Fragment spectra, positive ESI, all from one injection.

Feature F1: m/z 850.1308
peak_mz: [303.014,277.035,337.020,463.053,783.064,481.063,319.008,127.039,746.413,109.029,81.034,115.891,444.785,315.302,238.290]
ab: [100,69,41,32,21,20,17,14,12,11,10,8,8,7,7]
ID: Tentative composition C35H32NO24+. Class: Tannins. RT 192 s.
Assigned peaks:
481.063 = C20H17O14+
463.053 = C20H15O13+
337.020 = C14H9O10+
277.035 = C13H9O7+
127.039 = C6H7O3+
109.029 = C6H5O2+
81.034 = C5H5O+

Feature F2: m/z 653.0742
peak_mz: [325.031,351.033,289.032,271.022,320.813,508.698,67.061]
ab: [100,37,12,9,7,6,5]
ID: Tentatively O=C(OC1C(Oc2c(-c3ccc(O)c(O)c3)oc3cc(O)cc(O)c3c2=O)OC(C(=O)O)C(O)C1O)c1cc(O)c(O)c(O)c1 or a related isomer (C28H22O17, [M+Na]+). Class: Flavonoids. RT 282 s.
Chance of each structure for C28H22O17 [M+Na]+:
0.13 O=C(OC1C(Oc2c(-c3ccc(O)c(O)c3)oc3cc(O)cc(O)c3c2=O)OC(C(=O)O)C(O)C1O)c1cc(O)c(O)c(O)c1
0.87 not listed
Assigned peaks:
351.033 = C13H12NaO10+
325.031 = C15H10NaO7+
289.032 = C12H10NaO7+
271.022 = C12H8NaO6+

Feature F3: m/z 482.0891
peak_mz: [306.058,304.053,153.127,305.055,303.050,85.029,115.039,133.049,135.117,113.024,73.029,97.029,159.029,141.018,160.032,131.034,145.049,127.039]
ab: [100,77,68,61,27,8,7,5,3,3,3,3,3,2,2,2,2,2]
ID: Precursor loses C6H8O6 to 306.058. By mass alone: 115.039 C5H7O3+, 85.029 C4H5O2+. RT 275 s.

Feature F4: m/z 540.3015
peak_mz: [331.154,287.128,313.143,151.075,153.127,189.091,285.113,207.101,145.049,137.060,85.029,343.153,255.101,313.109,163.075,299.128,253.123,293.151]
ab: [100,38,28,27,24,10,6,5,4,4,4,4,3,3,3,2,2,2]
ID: Tentative composition C24H46NO12+. This scan alone may not settle the call. Much of the strong signal is not assigned to this ion. RT 278 s.

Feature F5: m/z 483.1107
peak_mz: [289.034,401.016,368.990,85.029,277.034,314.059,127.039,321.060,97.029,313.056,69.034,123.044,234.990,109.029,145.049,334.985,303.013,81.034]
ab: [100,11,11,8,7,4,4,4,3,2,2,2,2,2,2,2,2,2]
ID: By mass alone: 85.029 C4H5O2+. Tentative formulas, best first: C25H23O8S+ (score 0.17, explains 78%). RT 181 s.

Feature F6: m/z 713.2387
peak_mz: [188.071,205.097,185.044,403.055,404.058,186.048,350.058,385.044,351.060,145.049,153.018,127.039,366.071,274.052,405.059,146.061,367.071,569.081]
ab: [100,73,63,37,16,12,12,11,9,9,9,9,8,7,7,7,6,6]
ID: By mass alone: 127.039 C6H7O3+. Tentative formulas, best first: C31H41N2O17+ (score 0.25, explains 97%). RT 202 s.

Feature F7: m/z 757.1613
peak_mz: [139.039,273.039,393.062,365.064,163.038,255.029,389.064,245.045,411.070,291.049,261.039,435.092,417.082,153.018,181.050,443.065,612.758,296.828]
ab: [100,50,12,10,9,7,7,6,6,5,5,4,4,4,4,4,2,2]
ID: Tentative formulas, best first: C36H37O14S2+ (score 0.37, explains 92%). RT 298 s.

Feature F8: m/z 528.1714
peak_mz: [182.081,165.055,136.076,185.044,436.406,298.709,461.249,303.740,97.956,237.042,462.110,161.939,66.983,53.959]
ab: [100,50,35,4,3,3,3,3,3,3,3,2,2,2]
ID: Tentative formulas, best first: C23H30NO13+ (score 0.87, explains 65%). If right, neutral C23H26O13, [M+NH4]+. If C23H30NO13+: assigned ions: 185.044 C8H9O5+, 182.081 C9H12NO3+, 165.055 C9H9O3+. RT 138 s.

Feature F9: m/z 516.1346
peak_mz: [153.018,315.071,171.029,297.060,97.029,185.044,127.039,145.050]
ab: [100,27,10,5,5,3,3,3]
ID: Tentatively COC(=O)c1cc(O)c(O)c(OC2OC(COC(=O)c3cc(O)c(O)c(O)c3)C(O)C(O)C2O)c1 or a related isomer (C21H22O14, [M+NH4]+). RT 249 s.
Assigned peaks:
315.071 = C13H15O9+
297.060 = C13H13O8+
171.029 = C7H7O5+
153.018 = C7H5O4+
97.029 = C5H5O2+

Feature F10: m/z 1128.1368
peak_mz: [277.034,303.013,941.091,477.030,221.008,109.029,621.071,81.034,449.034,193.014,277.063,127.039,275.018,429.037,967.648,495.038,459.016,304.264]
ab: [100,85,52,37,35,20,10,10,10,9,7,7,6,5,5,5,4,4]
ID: By mass alone: 127.039 C6H7O3+, 109.029 C6H5O2+, 81.034 C5H5O+. RT 215 s.

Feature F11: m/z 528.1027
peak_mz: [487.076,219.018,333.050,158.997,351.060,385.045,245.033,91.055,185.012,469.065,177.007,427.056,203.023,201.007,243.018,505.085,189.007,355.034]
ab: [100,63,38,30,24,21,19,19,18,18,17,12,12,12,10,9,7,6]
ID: By mass alone: 91.055 C7H7+. Possible markers: 91.055 (benzyl or tropylium). Tentative formulas, best first: C18H28NO13P2+ (score 0.18, explains 97%). RT 291 s.

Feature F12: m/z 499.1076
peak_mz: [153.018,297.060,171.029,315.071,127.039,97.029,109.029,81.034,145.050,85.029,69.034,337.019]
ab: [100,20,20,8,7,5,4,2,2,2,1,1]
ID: Tentatively COC(=O)c1cc(O)c(O)c(OC2OC(COC(=O)c3cc(O)c(O)c(O)c3)C(O)C(O)C2O)c1 or a related isomer (C21H22O14, [M+H]+). RT 238 s.
Assigned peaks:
315.071 = C13H15O9+ (C8H8O5 lost)
297.060 = C13H13O8+
171.029 = C7H7O5+
153.018 = C7H5O4+
127.039 = C6H7O3+
97.029 = C5H5O2+

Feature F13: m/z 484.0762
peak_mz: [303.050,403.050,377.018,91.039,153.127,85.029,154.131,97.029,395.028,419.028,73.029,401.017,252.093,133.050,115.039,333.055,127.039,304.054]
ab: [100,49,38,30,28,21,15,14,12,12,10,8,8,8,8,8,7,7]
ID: By mass alone: 127.039 C6H7O3+, 115.039 C5H7O3+, 97.029 C5H5O2+, 91.039 C3H7O3+, 85.029 C4H5O2+, 73.029 C3H5O2+. RT 271 s.

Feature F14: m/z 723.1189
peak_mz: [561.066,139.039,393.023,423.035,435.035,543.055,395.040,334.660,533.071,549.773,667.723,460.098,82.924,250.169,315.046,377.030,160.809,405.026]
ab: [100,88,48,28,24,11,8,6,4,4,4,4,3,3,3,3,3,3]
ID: Precursor loses C6H10O5 to 561.066, C6H12O6 to 543.055. RT 279 s.

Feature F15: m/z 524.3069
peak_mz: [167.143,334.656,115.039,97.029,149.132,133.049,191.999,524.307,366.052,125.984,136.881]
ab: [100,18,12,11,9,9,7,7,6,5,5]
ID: Tentatively CC(O)C=CC1C(C)CC(OC2OC(COC3OCC(O)(CO)C3O)C(O)C(O)C2O)CC1(C)C or a related isomer (C24H42O11, [M+NH4]+). This scan alone may not settle the call. RT 296 s.
Assigned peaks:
524.307 = C24H46NO11+ (precursor)
191.999 = CH6NO10+
167.143 = C11H19O+
149.132 = C11H17+
133.049 = C5H9O4+
115.039 = C5H7O3+
97.029 = C5H5O2+

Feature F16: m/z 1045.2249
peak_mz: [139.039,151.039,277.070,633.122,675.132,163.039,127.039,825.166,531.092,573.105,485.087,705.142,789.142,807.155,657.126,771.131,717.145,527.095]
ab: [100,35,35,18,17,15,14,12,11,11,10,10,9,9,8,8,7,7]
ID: Tentative composition C50H45O25+. RT 269 s.
Assigned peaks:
825.166 = C42H33O18+
807.155 = C42H31O17+
789.142 = C42H29O16+
717.145 = C36H29O16+
675.132 = C34H27O15+
657.126 = C34H25O14+
633.122 = C32H25O14+
485.087 = C27H17O9+
277.070 = C14H13O6+
163.039 = C9H7O3+
151.039 = C8H7O3+
139.039 = C7H7O3+
127.039 = C6H7O3+

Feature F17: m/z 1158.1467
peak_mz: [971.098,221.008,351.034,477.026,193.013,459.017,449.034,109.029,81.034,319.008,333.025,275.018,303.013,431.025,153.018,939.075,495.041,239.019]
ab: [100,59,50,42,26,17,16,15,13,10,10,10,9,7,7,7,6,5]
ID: By mass alone: 109.029 C6H5O2+, 81.034 C5H5O+. RT 263 s.

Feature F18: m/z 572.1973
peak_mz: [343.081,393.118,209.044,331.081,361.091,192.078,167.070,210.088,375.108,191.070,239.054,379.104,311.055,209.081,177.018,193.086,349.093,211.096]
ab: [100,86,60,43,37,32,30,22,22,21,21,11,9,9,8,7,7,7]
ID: Ion C25H34NO14+, likely [M+NH4]+ of C25H30O14; structure open. RT 264 s.
Assigned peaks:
393.118 = C19H21O9+ (C6H13NO5 lost)
379.104 = C18H19O9+ (C7H15NO5 lost)
375.108 = C19H19O8+ (C6H15NO6 lost)
361.091 = C18H17O8+
349.093 = C17H17O8+
331.081 = C17H15O7+
311.055 = C17H11O6+
239.054 = C11H11O6+
211.096 = C11H15O4+
210.088 = C11H14O4+•
209.081 = C11H13O4+
209.044 = C10H9O5+
193.086 = C11H13O3+
192.078 = C11H12O3+•
191.070 = C11H11O3+
177.018 = C9H5O4+
167.070 = C9H11O3+

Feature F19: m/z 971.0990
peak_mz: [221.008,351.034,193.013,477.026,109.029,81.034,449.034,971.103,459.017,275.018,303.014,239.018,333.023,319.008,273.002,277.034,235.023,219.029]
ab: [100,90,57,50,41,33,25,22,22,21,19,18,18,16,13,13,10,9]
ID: Tentatively O=C(O)CC1(O)C(=O)OC2C3COC(=O)c4cc(O)c(O)c(O)c4-c4c(cc(O)c(O)c4O)C(=O)OC2C(OC(=O)c2cc(O)c(O)c4c2C1C(O)C(=O)O4)C(OC(=O)c1cc(O)c(O)c(O)c1)O3 or a related isomer (C41H30O28, [M+H]+). Class: Tannins. RT 262 s.
Assigned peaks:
971.103 = C41H31O28+ (precursor)
449.034 = C19H13O13+
351.034 = C15H11O10+
333.023 = C15H9O9+
277.034 = C13H9O7+
275.018 = C13H7O7+
239.018 = C10H7O7+
235.023 = C11H7O6+
219.029 = C11H7O5+
193.013 = C9H5O5+
109.029 = C6H5O2+
81.034 = C5H5O+

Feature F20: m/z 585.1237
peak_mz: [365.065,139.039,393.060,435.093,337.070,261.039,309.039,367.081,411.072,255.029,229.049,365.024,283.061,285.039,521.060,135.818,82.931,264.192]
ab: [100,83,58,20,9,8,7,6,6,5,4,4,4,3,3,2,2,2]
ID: Tentative composition C26H26NaO14+. This scan alone may not settle the call. RT 269 s.
Assigned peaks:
435.093 = C20H19O11+ (C6H7NaO3 lost)
411.072 = C21H15O9+ (C5H11NaO5 lost)
309.039 = C17H9O6+
261.039 = C13H9O6+
229.049 = C13H9O4+
139.039 = C7H7O3+

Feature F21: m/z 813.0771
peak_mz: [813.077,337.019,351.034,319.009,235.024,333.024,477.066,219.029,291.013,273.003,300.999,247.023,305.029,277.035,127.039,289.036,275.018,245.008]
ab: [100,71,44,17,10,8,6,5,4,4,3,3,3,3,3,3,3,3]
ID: Tentative composition C35H25O23+. RT 269 s.
Assigned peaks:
813.077 = C35H25O23+ (precursor)
477.066 = C21H17O13+
351.034 = C15H11O10+
337.019 = C14H9O10+
333.024 = C15H9O9+
305.029 = C14H9O8+
291.013 = C13H7O8+
277.035 = C13H9O7+
235.024 = C11H7O6+
219.029 = C11H7O5+
127.039 = C6H7O3+

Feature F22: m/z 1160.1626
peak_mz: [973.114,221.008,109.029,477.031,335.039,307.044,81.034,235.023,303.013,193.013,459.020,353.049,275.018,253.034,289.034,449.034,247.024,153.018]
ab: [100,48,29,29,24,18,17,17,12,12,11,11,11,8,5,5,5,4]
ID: By mass alone: 109.029 C6H5O2+, 81.034 C5H5O+. RT 256 s.

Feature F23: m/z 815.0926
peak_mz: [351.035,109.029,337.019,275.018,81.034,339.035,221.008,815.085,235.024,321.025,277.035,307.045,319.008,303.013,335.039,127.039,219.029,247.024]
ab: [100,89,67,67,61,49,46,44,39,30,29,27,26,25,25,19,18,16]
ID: Ion C35H27O23+, likely [M+H]+ of C35H26O23; structure open. Class: Tannins. RT 264 s.
Assigned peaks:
815.085 = C35H27O23+ (precursor)
351.035 = C15H11O10+
339.035 = C14H11O10+
337.019 = C14H9O10+
335.039 = C15H11O9+
321.025 = C14H9O9+
307.045 = C14H11O8+
277.035 = C13H9O7+
275.018 = C13H7O7+
247.024 = C12H7O6+
235.024 = C11H7O6+
219.029 = C11H7O5+
127.039 = C6H7O3+
109.029 = C6H5O2+
81.034 = C5H5O+

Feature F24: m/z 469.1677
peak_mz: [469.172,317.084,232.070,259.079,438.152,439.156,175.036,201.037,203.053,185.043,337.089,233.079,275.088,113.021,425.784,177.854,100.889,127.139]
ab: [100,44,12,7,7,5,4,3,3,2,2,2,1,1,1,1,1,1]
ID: Precursor loses CH2O to 439.156. Tentative formulas, best first: C20H30NaO11+ (score 0.67, explains 89%). If right, neutral C20H30O11, [M+Na]+. If C20H30NaO11+: fragment formulas: 439.156 C19H28NaO10+, 337.089 C14H18NaO8+, 317.084 C11H18NaO9+, 259.079 C9H16NaO7+, 233.079 C11H14NaO4+, 203.053 C6H12NaO6+, 201.037 C6H10NaO6+, 185.043 C6H10NaO5+, 175.036 C8H8NaO3+. RT 229 s.

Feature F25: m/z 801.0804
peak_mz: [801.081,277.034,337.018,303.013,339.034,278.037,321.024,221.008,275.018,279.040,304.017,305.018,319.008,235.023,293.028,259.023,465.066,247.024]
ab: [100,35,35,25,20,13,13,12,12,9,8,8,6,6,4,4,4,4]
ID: Ion C34H25O23+, likely [M+H]+ of C34H24O23; structure open. Class: Tannins. RT 246 s.
Assigned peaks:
801.081 = C34H25O23+ (precursor)
465.066 = C20H17O13+
339.034 = C14H11O10+
337.018 = C14H9O10+
321.024 = C14H9O9+
293.028 = C13H9O8+
277.034 = C13H9O7+
275.018 = C13H7O7+
259.023 = C13H7O6+
247.024 = C12H7O6+
235.023 = C11H7O6+

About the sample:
Organism: Rosa carolina
Acquired on: Orbitrap Fusion
Setting: botanical garden, adult live plants
Material: leaf
Dataset: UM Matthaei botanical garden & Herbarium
